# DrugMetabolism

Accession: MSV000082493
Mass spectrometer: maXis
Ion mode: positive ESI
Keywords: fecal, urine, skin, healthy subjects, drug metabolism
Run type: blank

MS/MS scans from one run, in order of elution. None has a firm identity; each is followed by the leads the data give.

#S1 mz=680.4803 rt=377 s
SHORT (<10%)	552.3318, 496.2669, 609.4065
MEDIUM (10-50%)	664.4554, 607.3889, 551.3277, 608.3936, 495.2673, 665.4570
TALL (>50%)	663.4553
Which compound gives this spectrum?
Likely Tris(2,4-di-tert-butylphenyl)phosphate, CC(C)(C)c1ccc(OP(=O)(Oc2ccc(C(C)(C)C)cc2C(C)(C)C)Oc2ccc(C(C)(C)C)cc2C(C)(C)C)c(C(C)(C)C)c1 (C42H63O4P, [M+NH4]+). Estimated probability 0.80.
Annotated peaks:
- m/z 495.2673 C30H40O4P+ loss of C12H27N
- m/z 551.3277 C34H48O4P+ loss of C8H19N
- m/z 607.3889 C38H56O4P+ loss of C4H11N
- m/z 609.4065 C38H58O4P+ loss of C4H9N
- m/z 663.4553 C42H64O4P+ loss of NH3
Candidates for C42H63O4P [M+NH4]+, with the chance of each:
- Tris(2,4-di-tert-butylphenyl)phosphate, CC(C)(C)c1ccc(OP(=O)(Oc2ccc(C(C)(C)C)cc2C(C)(C)C)Oc2ccc(C(C)(C)C)cc2C(C)(C)C)c(C(C)(C)C)c1: 0.80
- something else: 0.20

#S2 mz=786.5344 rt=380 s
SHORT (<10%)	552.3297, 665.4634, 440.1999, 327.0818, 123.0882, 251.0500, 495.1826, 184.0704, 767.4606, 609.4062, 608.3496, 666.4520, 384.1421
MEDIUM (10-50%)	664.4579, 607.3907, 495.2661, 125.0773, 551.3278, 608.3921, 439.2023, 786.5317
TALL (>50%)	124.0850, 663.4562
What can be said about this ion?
Best ion formula, uncertain: C42H77NO10P+. This scan alone may not settle the call. Estimated probability 0.69.
Annotated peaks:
- m/z 440.1999 C18H35NO9P+
- m/z 495.2661 C23H44O9P+
- m/z 551.3278 C27H52O9P+
- m/z 607.3907 C31H60O9P+ loss of C11H17NO
- m/z 663.4562 C35H68O9P+ loss of C7H9NO
- m/z 786.5317 C42H77NO10P+ (precursor)

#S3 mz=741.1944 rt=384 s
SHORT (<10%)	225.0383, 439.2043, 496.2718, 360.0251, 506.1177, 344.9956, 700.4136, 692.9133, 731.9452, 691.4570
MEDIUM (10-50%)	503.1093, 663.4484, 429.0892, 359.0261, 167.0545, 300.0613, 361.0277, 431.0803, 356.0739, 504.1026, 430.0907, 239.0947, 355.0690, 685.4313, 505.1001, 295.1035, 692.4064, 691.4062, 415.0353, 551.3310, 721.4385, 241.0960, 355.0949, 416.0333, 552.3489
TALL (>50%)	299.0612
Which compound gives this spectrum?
Likely siloxane background ion. Estimated probability 0.95.

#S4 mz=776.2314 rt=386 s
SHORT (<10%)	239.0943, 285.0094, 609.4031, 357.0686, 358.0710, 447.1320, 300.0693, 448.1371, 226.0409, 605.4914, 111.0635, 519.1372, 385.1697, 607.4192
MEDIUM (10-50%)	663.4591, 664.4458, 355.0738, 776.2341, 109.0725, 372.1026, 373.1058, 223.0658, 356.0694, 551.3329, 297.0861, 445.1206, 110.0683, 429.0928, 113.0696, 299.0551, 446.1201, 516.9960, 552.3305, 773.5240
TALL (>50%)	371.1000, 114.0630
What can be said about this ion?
Likely siloxane background ion. This scan alone may not settle the call. Estimated probability 0.93.

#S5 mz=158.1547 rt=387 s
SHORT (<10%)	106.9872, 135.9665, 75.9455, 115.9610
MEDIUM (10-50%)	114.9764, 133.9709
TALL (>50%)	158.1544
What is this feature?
Best ion formula, uncertain: C9H20NO+.

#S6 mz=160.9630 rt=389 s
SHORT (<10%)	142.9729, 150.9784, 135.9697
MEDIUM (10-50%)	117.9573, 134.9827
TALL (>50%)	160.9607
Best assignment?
Likely inorganic or metal-containing ion. This scan alone may not settle the call. Estimated probability 0.76.

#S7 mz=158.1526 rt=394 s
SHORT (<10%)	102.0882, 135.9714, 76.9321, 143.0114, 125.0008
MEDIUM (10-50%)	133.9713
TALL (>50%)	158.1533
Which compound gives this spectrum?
Likely inorganic or metal-containing ion. This scan alone may not settle the call. Estimated probability 0.74.

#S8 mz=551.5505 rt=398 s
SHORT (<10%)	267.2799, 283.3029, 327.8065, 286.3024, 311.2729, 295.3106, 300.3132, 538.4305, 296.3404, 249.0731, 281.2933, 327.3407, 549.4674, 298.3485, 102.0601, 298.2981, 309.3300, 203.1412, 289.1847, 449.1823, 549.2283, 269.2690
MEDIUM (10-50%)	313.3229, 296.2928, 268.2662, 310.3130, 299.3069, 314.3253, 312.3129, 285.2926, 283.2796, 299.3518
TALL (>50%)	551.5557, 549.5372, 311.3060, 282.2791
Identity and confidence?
Ranked ion formulas (unconfirmed): C35H71N2O2+ (score 0.27, explains 65%).

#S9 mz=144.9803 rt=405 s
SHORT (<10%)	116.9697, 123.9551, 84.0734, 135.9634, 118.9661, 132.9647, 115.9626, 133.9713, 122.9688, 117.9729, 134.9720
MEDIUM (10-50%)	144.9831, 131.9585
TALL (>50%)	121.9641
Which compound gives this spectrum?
Likely inorganic or metal-containing ion. Estimated probability 0.80.

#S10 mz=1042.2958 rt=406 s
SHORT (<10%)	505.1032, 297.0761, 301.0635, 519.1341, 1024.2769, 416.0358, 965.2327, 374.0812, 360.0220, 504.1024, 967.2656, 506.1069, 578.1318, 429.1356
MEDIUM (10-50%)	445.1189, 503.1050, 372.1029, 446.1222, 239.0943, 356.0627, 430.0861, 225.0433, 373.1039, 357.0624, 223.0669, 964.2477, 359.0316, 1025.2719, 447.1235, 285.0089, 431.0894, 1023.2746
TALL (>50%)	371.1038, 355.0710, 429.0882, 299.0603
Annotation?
Likely siloxane background ion. Estimated probability 0.95.

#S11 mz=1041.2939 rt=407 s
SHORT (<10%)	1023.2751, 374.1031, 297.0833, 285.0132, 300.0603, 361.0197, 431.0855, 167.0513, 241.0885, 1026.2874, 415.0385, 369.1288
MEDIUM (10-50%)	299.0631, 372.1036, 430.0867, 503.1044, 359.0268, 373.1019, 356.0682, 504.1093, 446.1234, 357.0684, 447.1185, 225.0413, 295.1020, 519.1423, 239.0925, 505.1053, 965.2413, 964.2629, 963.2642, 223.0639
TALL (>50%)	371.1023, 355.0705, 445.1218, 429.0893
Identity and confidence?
Likely siloxane background ion. Estimated probability 0.95.

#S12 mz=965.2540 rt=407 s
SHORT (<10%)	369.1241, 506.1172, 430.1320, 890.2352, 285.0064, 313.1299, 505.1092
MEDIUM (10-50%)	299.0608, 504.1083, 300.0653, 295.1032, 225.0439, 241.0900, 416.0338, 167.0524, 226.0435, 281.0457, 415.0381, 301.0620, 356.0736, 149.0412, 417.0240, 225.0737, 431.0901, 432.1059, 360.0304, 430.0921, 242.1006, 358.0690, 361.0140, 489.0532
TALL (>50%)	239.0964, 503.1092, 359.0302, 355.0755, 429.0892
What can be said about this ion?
Likely siloxane background ion. Estimated probability 0.95.

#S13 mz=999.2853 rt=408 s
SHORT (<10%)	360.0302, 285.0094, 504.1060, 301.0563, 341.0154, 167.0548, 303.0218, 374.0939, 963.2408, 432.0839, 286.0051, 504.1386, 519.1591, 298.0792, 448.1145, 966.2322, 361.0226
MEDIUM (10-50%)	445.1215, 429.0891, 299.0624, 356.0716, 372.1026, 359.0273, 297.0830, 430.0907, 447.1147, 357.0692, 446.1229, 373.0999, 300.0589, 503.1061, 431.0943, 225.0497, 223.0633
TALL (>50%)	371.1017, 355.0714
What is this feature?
Likely siloxane background ion. Estimated probability 0.95.

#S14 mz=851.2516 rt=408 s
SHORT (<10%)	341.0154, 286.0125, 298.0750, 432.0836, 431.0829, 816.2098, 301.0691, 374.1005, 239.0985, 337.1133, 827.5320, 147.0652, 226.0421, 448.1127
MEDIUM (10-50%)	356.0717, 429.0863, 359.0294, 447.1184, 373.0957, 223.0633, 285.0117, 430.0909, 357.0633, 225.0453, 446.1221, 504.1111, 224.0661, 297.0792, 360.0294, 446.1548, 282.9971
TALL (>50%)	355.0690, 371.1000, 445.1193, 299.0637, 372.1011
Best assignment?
Likely siloxane background ion. Estimated probability 0.95.

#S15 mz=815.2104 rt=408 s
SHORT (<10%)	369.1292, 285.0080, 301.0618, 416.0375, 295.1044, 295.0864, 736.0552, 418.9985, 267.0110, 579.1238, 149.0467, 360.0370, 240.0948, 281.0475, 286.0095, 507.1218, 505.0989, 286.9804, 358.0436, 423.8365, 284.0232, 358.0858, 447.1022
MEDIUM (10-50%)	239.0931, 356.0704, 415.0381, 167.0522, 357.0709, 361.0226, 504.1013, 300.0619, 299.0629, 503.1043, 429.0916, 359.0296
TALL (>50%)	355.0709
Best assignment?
Likely siloxane background ion. Estimated probability 0.95.

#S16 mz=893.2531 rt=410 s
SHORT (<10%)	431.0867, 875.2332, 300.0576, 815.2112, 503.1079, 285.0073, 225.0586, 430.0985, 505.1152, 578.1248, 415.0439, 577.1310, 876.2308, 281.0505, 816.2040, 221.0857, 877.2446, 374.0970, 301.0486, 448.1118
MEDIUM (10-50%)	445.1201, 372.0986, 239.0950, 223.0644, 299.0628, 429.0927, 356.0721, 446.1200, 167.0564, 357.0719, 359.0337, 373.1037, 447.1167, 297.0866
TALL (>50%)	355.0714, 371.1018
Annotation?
Likely siloxane background ion. This scan alone may not settle the call. Estimated probability 0.93.
